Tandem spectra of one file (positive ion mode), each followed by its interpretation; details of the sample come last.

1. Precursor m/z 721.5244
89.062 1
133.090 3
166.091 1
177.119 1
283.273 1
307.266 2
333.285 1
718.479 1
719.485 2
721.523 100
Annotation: Best ion formula, uncertain: C40H74NaO9+. Another ion of the same compound would help confirm this. It comes off at 8.0 min.

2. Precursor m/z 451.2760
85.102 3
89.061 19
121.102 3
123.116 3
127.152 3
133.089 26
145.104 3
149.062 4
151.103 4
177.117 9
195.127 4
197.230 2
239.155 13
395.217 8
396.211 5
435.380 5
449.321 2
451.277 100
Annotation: Mass differences fit C4H8 to 395.217. Low-mass fragments fit 121.102 C9H13+, 89.061 C4H9O2+, 85.102 C6H13+. Commonly read as 89.061 (polyethylene glycol unit), though other structures fit. No formula scored well. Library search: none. It comes off at 7.9 min.

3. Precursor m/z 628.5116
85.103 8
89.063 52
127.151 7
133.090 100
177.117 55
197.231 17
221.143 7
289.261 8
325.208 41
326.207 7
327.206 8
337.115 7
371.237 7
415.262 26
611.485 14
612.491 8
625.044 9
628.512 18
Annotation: Mass differences fit NH3 to 611.485. No formula scored well. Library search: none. It comes off at 8.0 min.

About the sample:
Source: Homo sapiens
Mass spectrometer: maXis
Preparation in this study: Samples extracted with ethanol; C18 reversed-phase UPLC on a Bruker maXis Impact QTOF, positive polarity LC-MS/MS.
Material: oral cavity swab
Method: C18 RP-UPLC maXis Impact positive mode
Clinical group: healthy late preterm infant
